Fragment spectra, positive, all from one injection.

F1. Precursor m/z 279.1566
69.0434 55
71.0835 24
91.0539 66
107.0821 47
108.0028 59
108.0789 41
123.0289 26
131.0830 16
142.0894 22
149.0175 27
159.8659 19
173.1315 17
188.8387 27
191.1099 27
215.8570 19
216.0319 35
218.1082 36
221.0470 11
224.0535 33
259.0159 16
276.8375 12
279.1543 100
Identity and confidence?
No confident match or formula. RT = 8.4 min

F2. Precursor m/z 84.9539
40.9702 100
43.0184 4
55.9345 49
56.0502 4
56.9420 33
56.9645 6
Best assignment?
Reads as inorganic or metal-containing ion. Estimated probability 0.80. RT = 8.4 min

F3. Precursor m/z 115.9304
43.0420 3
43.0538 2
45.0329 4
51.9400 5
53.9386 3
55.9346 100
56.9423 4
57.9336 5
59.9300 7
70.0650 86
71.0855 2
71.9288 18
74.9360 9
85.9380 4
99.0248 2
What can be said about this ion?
Reads as inorganic or metal-containing ion. Estimated probability 0.80. RT = 8.4 min

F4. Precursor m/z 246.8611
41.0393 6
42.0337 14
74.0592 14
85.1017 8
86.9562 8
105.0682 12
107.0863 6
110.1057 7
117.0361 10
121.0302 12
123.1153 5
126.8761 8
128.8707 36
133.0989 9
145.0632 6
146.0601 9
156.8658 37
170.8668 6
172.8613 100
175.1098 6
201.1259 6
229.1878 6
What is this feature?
Precursor loses C2H2O3 to 172.8613. Fragments with one fitting formula: 42.0337 C2H4N+, 41.0393 C3H5+. RT = 8.4 min

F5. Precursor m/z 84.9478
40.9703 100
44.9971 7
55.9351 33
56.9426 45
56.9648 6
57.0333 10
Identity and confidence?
Reads as inorganic or metal-containing ion. Estimated probability 0.80. RT = 8.4 min

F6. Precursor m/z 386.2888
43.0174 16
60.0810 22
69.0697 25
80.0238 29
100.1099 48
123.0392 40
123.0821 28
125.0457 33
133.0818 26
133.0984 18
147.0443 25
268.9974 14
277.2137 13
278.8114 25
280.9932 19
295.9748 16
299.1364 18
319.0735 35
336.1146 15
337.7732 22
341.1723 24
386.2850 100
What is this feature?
Fragments with one fitting formula: 69.0697 C5H9+, 60.0810 C3H10N+, 43.0174 C2H3O+. RT = 8.5 min

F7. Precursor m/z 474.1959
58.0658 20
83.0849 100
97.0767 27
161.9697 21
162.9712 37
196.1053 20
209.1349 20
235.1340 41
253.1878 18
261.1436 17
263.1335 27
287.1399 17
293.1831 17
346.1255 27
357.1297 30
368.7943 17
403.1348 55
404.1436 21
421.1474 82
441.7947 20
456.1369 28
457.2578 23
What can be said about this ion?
Fragments with one fitting formula: 97.0767 C5H9N2+, 83.0849 C6H11+, 58.0658 C3H8N+. RT = 8.5 min

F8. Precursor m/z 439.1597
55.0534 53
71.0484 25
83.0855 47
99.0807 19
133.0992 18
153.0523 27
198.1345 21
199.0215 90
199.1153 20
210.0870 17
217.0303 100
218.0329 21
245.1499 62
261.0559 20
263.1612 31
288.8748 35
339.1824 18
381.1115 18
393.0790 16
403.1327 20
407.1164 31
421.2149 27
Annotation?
Fragments with one fitting formula: 83.0855 C6H11+, 55.0534 C4H7+. RT = 8.5 min

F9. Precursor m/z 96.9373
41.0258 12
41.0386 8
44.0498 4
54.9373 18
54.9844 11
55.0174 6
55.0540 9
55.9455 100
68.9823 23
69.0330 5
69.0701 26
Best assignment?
Reads as inorganic or metal-containing ion. Estimated probability 0.80. RT = 8.5 min

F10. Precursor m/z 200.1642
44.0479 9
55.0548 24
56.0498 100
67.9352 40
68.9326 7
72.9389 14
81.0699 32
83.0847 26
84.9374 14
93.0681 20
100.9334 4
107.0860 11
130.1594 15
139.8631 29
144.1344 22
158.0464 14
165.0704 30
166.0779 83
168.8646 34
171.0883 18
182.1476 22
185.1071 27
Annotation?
Likely formula C11H21NO2 ([M+H]+, ion C11H22NO2+). Much of the strong signal is not assigned to this ion. RT = 8.5 min

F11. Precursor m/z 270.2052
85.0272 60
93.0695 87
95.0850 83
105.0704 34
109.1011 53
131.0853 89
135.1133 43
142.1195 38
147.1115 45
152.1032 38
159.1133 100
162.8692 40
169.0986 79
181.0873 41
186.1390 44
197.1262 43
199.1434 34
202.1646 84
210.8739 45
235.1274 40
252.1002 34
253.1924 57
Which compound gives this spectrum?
Fragments with one fitting formula: 109.1011 C8H13+, 95.0850 C7H11+, 93.0695 C7H9+. RT = 8.6 min

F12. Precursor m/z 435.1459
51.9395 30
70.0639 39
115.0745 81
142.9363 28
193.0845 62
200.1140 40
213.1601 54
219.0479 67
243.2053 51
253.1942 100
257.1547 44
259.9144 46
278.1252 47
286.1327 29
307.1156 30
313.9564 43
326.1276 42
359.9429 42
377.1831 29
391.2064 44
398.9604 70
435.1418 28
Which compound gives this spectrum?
Fragments with one fitting formula: 70.0639 C4H8N+. Commonly read as 70.0639 (proline immonium), though other structures fit. RT = 8.6 min

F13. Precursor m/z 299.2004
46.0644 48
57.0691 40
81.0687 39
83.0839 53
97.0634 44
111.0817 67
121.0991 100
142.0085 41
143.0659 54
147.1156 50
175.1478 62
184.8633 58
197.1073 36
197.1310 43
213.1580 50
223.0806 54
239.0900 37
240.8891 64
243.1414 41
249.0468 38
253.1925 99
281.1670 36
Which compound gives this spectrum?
Ion formula probably C20H27O2+. RT = 8.6 min

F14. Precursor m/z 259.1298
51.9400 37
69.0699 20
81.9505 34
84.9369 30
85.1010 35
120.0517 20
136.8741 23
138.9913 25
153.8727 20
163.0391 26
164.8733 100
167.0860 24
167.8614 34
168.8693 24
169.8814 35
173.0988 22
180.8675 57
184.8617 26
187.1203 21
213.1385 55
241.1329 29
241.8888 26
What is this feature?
Fragments with one fitting formula: 85.1010 C6H13+, 69.0699 C5H9+. RT = 8.6 min

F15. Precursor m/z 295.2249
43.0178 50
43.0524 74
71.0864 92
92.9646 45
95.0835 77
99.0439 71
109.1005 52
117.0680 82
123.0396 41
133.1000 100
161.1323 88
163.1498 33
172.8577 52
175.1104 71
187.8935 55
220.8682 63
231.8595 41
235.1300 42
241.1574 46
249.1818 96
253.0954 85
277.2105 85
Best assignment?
Precursor loses C2H6O to 249.1818. Fragments with one fitting formula: 161.1323 C12H17+, 109.1005 C8H13+, 71.0864 C5H11+, 43.0178 C2H3O+. RT = 8.6 min

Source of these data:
Source: Homo sapiens
MS platform: 6545 Q-TOF LC/MS
Sample metadata: method: reversed-phase LC; dose: 5 uL injection
Data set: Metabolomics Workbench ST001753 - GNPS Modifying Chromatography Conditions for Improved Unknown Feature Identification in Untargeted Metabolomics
Tags: GNPS
